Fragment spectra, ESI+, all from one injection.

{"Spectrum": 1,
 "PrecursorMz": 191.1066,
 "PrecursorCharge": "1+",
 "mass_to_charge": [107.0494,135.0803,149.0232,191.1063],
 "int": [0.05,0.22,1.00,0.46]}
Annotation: The ion is C12H15O2+. Another ion of the same compound would help confirm this. Some main peaks are unassigned, so the spectrum may be mixed. RT 3.6 min. CE 30.

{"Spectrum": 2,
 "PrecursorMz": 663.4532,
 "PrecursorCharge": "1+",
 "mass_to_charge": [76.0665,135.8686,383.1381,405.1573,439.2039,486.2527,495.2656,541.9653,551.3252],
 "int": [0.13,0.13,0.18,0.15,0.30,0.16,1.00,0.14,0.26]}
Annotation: [M+H]+ of C42H63O4P; best candidate, uncertain: Tris(2,4-di-tert-butylphenyl)phosphate, CC(C)(C)c1ccc(OP(=O)(Oc2ccc(C(C)(C)C)cc2C(C)(C)C)Oc2ccc(C(C)(C)C)cc2C(C)(C)C)c(C(C)(C)C)c1. This scan alone may not settle the call. RT 3.6 min. CE 30.
Annotated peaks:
  m/z 495.2656 C30H40O4P+ (C12H24 lost)
  m/z 439.2039 C26H32O4P+
Possible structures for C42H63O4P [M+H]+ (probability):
  Tris(2,4-di-tert-butylphenyl)phosphate, CC(C)(C)c1ccc(OP(=O)(Oc2ccc(C(C)(C)C)cc2C(C)(C)C)Oc2ccc(C(C)(C)C)cc2C(C)(C)C)c(C(C)(C)C)c1 0.63
  tris(2,5-ditert-butylphenyl) phosphate, CC(C)(C)c1ccc(C(C)(C)C)c(OP(=O)(Oc2cc(C(C)(C)C)ccc2C(C)(C)C)Oc2cc(C(C)(C)C)ccc2C(C)(C)C)c1 0.03
  other 0.34

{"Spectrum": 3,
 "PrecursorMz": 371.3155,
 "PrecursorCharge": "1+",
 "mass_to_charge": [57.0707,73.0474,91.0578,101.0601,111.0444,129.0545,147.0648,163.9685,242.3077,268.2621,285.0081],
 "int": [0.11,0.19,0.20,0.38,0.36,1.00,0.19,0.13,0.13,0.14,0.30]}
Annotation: The ion is C22H43O4+. This scan alone may not settle the call. RT 3.6 min. CE 30.
Annotated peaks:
  m/z 147.0648 C6H11O4+
  m/z 129.0545 C6H9O3+
  m/z 111.0444 C6H7O2+
  m/z 101.0601 C5H9O2+
  m/z 57.0707 C4H9+

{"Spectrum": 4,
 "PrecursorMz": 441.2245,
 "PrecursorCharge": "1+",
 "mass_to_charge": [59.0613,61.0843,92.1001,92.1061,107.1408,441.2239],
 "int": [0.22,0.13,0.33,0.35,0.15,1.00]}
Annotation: The ion is C24H34NaO6+. Another ion of the same compound would help confirm this. Some main peaks are unassigned, so the spectrum may be mixed. RT 3.7 min. CE 30.

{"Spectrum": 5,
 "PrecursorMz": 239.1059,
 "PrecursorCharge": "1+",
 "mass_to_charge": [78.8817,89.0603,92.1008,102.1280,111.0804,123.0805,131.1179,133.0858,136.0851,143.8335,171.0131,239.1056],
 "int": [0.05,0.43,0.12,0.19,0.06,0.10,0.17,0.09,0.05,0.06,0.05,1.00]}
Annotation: Ion formula probably C8H19N2O4S+. The call may need more than this one scan. The spectrum may be mixed. RT 3.7 min. CE 30.
Annotated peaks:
  m/z 239.1056 precursor
  m/z 133.0858 C6H13O3+ (C2H6N2OS lost)
  m/z 131.1179 C6H15N2O+ (C2H4O3S lost)
  m/z 123.0805 C8H11O+ (H8N2O3S lost)
  m/z 111.0804 C7H11O+ (CH8N2O3S lost)
  m/z 102.1280 C6H16N+ (C2H3NO4S lost)
  m/z 89.0603 C4H9O2+ (C4H10N2O2S lost)
Possible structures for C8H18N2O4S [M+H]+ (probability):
  4-(2-Hydroxyethyl)-1-piperazineethanesulfonic acid, O=S(=O)(O)CCN1CCN(CCO)CC1 0.35
  other 0.65

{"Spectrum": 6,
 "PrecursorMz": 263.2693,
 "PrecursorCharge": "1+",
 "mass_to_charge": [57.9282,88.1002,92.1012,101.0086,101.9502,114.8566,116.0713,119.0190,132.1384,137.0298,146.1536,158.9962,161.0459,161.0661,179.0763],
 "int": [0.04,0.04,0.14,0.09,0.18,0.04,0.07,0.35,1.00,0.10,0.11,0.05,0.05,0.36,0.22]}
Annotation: Ion formula probably C14H35N2O2+. Some main peaks are unassigned, so the spectrum may be mixed. The spectrum may be mixed. RT 3.6 min. CE 30.

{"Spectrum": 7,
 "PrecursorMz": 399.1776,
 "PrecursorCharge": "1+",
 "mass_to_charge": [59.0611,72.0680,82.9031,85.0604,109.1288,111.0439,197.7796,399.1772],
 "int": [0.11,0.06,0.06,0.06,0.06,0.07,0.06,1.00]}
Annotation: The ion is C21H28NaO6+. Another ion of the same compound would help confirm this. RT 3.7 min. CE 30.

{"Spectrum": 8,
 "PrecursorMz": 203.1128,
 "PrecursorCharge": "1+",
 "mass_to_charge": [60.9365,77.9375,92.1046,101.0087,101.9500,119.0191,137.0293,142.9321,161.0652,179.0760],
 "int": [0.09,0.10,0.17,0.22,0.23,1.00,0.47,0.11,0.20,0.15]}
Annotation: Reads as magnesium adduct ion (MgC8H19O4+). The spectrum may be mixed. RT 3.6 min. CE 30.

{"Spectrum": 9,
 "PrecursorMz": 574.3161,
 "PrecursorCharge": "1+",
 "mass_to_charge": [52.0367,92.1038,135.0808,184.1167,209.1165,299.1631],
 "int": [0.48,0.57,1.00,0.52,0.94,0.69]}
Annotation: The ion is C35H44NO6+. This scan alone may not settle the call. RT 3.7 min. CE 30.

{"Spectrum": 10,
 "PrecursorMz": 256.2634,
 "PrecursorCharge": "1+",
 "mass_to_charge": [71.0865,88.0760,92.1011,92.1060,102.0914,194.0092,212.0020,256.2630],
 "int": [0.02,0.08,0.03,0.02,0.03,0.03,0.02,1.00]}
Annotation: C16H34NO+; most likely C16H33NO as [M+H]+. No structure assigned. Class: Fatty Acyls. RT 3.6 min. CE 30.
Annotated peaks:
  m/z 256.2630 precursor
  m/z 102.0914 C5H12NO+ (C11H22 lost)
  m/z 88.0760 C4H10NO+ (C12H24 lost)
  m/z 71.0865 C5H11+ (C11H23NO lost)
Possible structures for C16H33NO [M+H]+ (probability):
  Palmitamide, CCCCCCCCCCCCCCCC(N)=O 0.30
  other 0.70

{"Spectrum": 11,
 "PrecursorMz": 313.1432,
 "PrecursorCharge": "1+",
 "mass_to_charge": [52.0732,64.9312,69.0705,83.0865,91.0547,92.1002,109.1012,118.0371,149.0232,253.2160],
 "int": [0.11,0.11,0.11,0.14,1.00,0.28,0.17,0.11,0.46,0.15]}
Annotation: [M+H]+ of C19H20O4; probably Benzyl butyl phthalate, CCCCOC(=O)c1ccccc1C(=O)OCc1ccccc1 or a near isomer. Class: Benzene and substituted derivatives. The spectrum may be mixed. RT 3.7 min. CE 30.
Annotated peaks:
  m/z 149.0232 C8H5O3+ (C11H16O lost)
  m/z 109.1012 C8H13+
  m/z 91.0547 C7H7+
  m/z 83.0865 C6H11+
  m/z 69.0705 C5H9+
Possible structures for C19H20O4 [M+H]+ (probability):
  Benzyl butyl phthalate, CCCCOC(=O)c1ccccc1C(=O)OCc1ccccc1 0.87
  other 0.13

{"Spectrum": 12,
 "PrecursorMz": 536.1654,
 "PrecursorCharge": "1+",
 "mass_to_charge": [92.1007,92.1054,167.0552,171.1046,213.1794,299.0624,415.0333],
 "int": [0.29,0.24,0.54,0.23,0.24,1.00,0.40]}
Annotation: Likely siloxane background ion. RT 3.6 min. CE 30.

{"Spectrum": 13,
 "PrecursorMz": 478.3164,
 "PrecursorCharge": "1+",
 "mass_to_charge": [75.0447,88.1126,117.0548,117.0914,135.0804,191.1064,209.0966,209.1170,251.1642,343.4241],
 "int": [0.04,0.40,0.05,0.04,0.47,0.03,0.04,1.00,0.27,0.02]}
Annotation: Ion formula probably C27H44NO6+. Class: Benzene and substituted derivatives. RT 3.6 min. CE 30.
Annotated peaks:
  m/z 251.1642 C15H23O3+
  m/z 209.1170 C12H17O3+
  m/z 135.0804 C9H11O+
  m/z 117.0548 C5H9O3+
  m/z 75.0447 C3H7O2+

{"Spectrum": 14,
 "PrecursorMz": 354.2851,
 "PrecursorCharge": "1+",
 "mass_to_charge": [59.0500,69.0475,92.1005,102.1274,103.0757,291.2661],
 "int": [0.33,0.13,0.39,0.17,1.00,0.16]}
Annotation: Ion formula probably C17H40NO6+. Class: Organooxygen compounds. RT 3.6 min. CE 30.
Annotated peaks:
  m/z 103.0757 C5H11O2+
  m/z 59.0500 C3H7O+
Possible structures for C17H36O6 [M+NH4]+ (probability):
  CCCCCCOCCOCCOCCOCCOCCOC 0.13
  1,7-bis[2-(2-methoxyethoxy)ethoxy]heptane, COCCOCCOCCCCCCCOCCOCCOC 0.03
  other 0.84

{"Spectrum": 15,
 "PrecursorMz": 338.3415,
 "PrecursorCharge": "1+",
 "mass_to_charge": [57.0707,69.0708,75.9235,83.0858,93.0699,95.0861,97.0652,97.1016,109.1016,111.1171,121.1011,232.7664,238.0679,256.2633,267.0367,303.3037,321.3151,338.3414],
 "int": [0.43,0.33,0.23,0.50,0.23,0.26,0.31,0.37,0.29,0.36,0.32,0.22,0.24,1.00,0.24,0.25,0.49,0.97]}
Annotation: A weak lead: FA 22:1 amide, C22H43NO, [M+H]+. RT 3.7 min. CE 30.
Annotated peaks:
  m/z 338.3414 precursor
  m/z 321.3151 C22H41O+ (NH3 lost)
  m/z 256.2633 C16H34NO+ (C6H10 lost)
  m/z 121.1011 C9H13+
  m/z 111.1171 C8H15+
  m/z 109.1016 C8H13+
  m/z 97.1016 C7H13+
  m/z 97.0652 C6H9O+
  m/z 95.0861 C7H11+
  m/z 93.0699 C7H9+
  m/z 83.0858 C6H11+
  m/z 69.0708 C5H9+
  m/z 57.0707 C4H9+

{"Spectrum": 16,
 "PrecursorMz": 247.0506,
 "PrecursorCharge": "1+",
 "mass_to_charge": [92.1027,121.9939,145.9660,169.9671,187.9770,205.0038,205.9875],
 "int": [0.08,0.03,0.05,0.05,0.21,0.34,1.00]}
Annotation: Likely inorganic or metal-containing ion. RT 3.6 min. CE 30.

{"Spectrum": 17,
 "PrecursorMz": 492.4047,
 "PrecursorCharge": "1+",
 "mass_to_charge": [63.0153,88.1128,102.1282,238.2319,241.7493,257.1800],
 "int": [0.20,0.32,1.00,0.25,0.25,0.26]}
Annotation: Ion formula probably C30H54NO4+. RT 3.6 min. CE 30.
Annotated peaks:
  m/z 102.1282 C6H16N+
  m/z 88.1128 C5H14N+

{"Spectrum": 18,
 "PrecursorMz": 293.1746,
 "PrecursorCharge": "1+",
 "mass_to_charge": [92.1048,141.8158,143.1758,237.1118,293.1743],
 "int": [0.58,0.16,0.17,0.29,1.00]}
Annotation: Ion formula probably C17H25O4+. This scan alone may not settle the call. RT 3.6 min. CE 30.

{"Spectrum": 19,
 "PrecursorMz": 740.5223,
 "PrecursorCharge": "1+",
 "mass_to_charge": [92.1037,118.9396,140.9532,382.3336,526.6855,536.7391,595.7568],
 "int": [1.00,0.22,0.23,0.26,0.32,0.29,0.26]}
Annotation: Ion formula probably C41H75NO8P+. Some main peaks are unassigned, so the spectrum may be mixed. RT 3.5 min. CE 30.

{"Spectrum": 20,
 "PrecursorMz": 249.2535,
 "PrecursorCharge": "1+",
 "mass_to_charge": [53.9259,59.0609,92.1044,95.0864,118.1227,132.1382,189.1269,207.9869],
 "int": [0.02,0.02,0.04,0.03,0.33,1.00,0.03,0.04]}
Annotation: Not annotated. RT 3.7 min. CE 30.

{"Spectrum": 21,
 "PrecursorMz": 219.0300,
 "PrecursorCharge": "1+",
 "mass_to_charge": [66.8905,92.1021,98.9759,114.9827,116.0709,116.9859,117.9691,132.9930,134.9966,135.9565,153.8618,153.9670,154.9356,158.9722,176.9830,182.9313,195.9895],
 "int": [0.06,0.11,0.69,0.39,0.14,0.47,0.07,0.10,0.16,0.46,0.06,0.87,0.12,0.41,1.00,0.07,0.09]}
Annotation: Likely inorganic or metal-containing ion. The spectrum may be mixed. RT 3.7 min. CE 30.

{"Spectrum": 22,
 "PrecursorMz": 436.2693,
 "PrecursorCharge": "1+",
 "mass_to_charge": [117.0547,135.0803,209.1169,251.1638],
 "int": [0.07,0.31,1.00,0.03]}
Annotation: [M+NH4]+ of C24H34O6, probably CC(C)OCC(O)COc1ccc(C(C)(C)c2ccc(OCC(O)CO)cc2)cc1. Class: Benzene and substituted derivatives. RT 3.6 min. CE 30.
Annotated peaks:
  m/z 209.1169 C12H17O3+
  m/z 135.0803 C9H11O+
  m/z 117.0547 C5H9O3+
Possible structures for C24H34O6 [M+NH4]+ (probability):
  CC(C)OCC(O)COc1ccc(C(C)(C)c2ccc(OCC(O)CO)cc2)cc1 0.78
  other 0.22

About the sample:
Organism: Homo sapiens
Mass spectrometer: Thermo Q Exactive Orbitrap
This injection: extract: MeOH:MeCN:H2O (5:3:2); material: cultured CD34+-derived reticulocytes; method: lipidomics, positive mode
Data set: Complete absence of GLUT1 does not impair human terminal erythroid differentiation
